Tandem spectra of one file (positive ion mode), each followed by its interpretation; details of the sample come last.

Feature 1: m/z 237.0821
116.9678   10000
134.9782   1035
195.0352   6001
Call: Likely calcium adduct ion: CaC8H21O3S+. Estimated probability 0.93. Retention 553 s.

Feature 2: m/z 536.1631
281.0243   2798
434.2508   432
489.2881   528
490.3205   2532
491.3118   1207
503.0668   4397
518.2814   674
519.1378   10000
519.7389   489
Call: Reads as siloxane background ion. This scan alone may not settle the call. Estimated probability 0.93. Retention 562 s.

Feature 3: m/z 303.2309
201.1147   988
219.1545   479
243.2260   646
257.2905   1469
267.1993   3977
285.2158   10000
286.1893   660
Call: Composition C20H31O2+; not identified further. Retention 564 s.

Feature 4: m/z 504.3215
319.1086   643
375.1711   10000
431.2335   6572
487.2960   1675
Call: Ion formula probably C29H47NO4P+. Estimated probability 0.59. Retention 565 s.
Possible structures for C29H43O4P [M+NH4]+ (probability): CC(C)(C)c1cc2c(c(C(C)(C)C)c1)OP(=O)(O)Oc1c(cc(C(C)(C)C)cc1C(C)(C)C)C2: 0.39; none of these: 0.61
Peak assignments: 487.2960 C29H44O4P+ (NH3 lost); 431.2335 C25H36O4P+ (C4H11N lost); 375.1711 C21H28O4P+; 319.1086 C17H20O4P+

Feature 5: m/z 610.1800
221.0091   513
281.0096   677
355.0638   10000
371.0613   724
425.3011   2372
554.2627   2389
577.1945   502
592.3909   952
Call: Reads as siloxane background ion. This scan alone may not settle the call. Estimated probability 0.93. Retention 568 s.

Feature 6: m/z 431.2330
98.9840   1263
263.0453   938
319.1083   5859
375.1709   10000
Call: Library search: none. Formula candidates: C25H36O4P+ (score 0.28, explains 89%). Losses from the precursor: C4H8 to 375.1709. Retention 572 s.

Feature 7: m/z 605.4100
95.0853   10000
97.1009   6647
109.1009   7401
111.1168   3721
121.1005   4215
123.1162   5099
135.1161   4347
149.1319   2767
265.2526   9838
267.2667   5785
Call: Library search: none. Formula candidates: C32H58N2NaO7+ (score 0.08, explains 92%). Low-mass fragments fit 149.1319 C11H17+, 135.1161 C10H15+, 123.1162 C9H15+, 121.1005 C9H13+, 111.1168 C8H15+, 109.1009 C8H13+, 97.1009 C7H13+, 95.0853 C7H11+. Retention 583 s.

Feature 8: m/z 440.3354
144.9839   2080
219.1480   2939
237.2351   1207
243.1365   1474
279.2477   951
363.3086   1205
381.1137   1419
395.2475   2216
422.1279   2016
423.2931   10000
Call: Ion formula probably C25H46NO5+. This scan alone may not settle the call. Retention 607 s.

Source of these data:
Source: Mus musculus
Mass spectrometer: LTQ Orbitrap Velos
Method: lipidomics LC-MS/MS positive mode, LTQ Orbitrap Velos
Time: 2 days
Material: lung
Study: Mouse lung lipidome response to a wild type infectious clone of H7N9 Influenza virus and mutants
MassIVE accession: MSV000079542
